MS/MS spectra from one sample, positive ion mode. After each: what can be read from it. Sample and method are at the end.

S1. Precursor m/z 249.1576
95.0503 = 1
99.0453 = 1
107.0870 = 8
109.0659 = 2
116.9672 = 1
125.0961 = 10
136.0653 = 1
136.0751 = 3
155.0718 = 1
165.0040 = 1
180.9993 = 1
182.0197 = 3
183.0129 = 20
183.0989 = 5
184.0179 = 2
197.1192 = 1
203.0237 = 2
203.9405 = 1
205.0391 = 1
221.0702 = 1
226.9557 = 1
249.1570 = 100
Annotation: The ion is C12H22N2NaO2+. A better scan would help confirm this. RT 1.0 min.

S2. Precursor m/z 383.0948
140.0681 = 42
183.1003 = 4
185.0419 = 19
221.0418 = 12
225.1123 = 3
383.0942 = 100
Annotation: The ion is C15H20NaO10+. RT 1.0 min.

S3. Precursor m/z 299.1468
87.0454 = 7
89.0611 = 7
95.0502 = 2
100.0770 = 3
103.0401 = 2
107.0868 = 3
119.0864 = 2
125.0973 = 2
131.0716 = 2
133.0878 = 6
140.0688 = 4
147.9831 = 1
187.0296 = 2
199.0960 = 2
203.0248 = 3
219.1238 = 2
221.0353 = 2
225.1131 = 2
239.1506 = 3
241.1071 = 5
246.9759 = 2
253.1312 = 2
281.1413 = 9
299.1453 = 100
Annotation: Best ion formula, uncertain: C13H24NaO6+. A better scan would help confirm this. RT 1.0 min.

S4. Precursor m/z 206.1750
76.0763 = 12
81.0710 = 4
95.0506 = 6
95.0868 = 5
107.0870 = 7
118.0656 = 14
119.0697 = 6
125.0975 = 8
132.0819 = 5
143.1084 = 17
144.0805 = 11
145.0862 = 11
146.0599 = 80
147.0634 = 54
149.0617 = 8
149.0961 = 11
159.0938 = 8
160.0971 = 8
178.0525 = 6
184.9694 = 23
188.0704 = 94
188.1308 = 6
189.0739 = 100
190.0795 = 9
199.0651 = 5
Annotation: Best ion formula, uncertain: C10H24NO3+. Much of the strong signal is not assigned to this ion. RT 1.0 min.

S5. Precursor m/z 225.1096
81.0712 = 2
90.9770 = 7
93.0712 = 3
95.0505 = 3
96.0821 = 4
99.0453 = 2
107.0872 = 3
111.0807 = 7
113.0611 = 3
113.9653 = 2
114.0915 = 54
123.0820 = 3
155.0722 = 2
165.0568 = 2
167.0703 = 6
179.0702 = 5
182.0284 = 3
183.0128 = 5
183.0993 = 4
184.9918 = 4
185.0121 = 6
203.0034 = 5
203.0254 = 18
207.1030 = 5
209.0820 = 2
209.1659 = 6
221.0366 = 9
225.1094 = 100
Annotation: Best ion formula, uncertain: C10H18NaO4+. A better scan would help confirm this. RT 1.0 min.

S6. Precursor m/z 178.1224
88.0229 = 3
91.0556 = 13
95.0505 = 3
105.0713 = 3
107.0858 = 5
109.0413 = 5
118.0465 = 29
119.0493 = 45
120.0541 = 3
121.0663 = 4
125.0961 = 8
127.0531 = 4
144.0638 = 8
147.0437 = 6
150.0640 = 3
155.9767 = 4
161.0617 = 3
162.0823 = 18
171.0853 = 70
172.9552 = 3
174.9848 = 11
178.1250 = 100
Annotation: Mass differences fit C3H9N to 119.0493. By mass alone: 107.0858 C8H11+. RT 1.0 min.

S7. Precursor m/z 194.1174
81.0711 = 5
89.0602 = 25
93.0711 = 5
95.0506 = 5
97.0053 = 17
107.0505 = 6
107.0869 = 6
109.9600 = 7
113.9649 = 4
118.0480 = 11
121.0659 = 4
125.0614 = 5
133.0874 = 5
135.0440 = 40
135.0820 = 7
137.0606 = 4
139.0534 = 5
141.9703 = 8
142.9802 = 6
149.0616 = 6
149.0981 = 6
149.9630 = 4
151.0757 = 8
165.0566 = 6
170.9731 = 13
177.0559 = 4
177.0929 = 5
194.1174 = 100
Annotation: The ion is C11H16NO2+. RT 1.0 min.

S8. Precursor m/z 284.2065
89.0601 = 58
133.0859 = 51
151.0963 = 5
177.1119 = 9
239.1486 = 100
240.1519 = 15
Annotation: [M+NH4]+ of C12H26O6; best candidate, uncertain: 3,6,9,12,15-Pentaoxaheptadecan-1-ol, CCOCCOCCOCCOCCOCCO. Class: Organooxygen compounds. RT 1.0 min.
Structure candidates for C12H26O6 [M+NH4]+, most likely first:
- 3,6,9,12,15-Pentaoxaheptadecan-1-ol, CCOCCOCCOCCOCCOCCO (0.55)
- something else (0.45)
Peaks:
- 89.0601 C4H9O2+
- 133.0859 C6H13O3+
- 151.0963 C6H15O4+
- 239.1486 C10H23O6+ (loss of C2H7N)

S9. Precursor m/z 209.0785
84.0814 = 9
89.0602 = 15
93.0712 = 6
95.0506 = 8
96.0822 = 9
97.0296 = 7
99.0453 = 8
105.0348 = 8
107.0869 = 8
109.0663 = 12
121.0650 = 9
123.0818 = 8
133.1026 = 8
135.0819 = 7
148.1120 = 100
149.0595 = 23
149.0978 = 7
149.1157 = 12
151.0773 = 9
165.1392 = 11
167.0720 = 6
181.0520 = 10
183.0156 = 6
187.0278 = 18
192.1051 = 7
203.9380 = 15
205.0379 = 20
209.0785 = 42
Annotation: Best ion formula, uncertain: C9H14NaO4+. A better scan would help confirm this. Much of the strong signal is not assigned to this ion. RT 1.0 min.

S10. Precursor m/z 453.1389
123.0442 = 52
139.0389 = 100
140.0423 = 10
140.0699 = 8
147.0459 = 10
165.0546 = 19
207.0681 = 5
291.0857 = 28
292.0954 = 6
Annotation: [M+H]+ of C21H24O11; a weak lead is Catechin 7-O-glucopyranoside, OCC1OC(Oc2cc(O)c3c(c2)OC(c2ccc(O)c(O)c2)C(O)C3)C(O)C(O)C1O or something close to it. Class: Flavonoids. RT 1.1 min.
Structure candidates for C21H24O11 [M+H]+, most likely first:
- Catechin 7-O-glucopyranoside, OCC1OC(Oc2cc(O)c3c(c2)OC(c2ccc(O)c(O)c2)C(O)C3)C(O)C(O)C1O (0.50)
- Catechin-5-O-glucoside, OCC1OC(Oc2cc(O)cc3c2CC(O)C(c2ccc(O)c(O)c2)O3)C(O)C(O)C1O (0.17)
- Catechin 4'-O-glucopyranoside, OCC1OC(Oc2ccc(C3Oc4cc(O)cc(O)c4CC3O)cc2O)C(O)C(O)C1O (0.07)
- Catechin 3'-glucoside, OCC1OC(Oc2cc(C3Oc4cc(O)cc(O)c4CC3O)ccc2O)C(O)C(O)C1O (0.05)
- something else (0.21)
Peaks:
- 123.0442 C7H7O2+
- 139.0389 C7H7O3+
- 165.0546 C9H9O3+
- 291.0857 C15H15O6+

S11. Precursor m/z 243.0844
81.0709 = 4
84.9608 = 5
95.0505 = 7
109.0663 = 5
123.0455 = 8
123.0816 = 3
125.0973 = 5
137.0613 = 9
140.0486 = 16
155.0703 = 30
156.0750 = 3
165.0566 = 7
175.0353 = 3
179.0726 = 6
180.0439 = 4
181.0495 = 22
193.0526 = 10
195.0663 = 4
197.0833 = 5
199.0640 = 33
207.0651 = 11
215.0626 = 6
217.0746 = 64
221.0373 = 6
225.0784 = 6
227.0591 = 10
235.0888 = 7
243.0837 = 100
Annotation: Best ion formula, uncertain: C9H16NaO6+. Another ion of the same compound would help confirm this. RT 1.1 min.

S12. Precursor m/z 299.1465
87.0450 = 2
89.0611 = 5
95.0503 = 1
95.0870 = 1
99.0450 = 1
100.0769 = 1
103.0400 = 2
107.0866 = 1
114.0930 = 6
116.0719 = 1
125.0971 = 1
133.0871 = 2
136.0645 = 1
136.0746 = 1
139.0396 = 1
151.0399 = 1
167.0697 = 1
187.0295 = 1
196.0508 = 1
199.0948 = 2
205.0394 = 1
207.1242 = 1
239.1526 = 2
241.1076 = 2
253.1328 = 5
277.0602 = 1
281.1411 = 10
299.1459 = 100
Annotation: Best ion formula, uncertain: C13H24NaO6+. A better scan would help confirm this. RT 1.1 min.

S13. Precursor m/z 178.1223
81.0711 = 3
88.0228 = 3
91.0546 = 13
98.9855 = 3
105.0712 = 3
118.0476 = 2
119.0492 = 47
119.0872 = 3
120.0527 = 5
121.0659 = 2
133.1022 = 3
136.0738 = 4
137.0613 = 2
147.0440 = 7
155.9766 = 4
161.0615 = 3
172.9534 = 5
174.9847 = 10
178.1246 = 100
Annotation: Mass differences fit C3H9N to 119.0492. By mass alone: 91.0546 C7H7+. RT 1.1 min.

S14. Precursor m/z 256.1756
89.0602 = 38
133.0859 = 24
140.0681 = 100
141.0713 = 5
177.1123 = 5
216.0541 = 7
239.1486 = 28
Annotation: The ion is C10H26NO6+. Another ion of the same compound would help confirm this. Much of the strong signal is not assigned to this ion. RT 1.1 min.

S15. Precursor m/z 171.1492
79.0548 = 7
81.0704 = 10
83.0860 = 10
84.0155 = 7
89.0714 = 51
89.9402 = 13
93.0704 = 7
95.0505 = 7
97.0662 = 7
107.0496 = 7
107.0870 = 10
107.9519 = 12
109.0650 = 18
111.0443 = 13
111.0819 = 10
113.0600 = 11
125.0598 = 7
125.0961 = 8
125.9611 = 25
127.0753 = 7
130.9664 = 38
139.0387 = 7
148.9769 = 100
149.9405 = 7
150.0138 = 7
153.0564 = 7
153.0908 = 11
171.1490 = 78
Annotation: Best ion formula, uncertain: C9H19N2O+. Much of the strong signal is not assigned to this ion. RT 1.1 min.

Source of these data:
Listed for the study as a whole: Homo sapiens, environmental samples
Mass spectrometer: Orbitrap (Q-Exactive)
Study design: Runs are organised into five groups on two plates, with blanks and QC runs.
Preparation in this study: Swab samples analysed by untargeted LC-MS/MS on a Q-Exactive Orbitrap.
Material: swab
Repository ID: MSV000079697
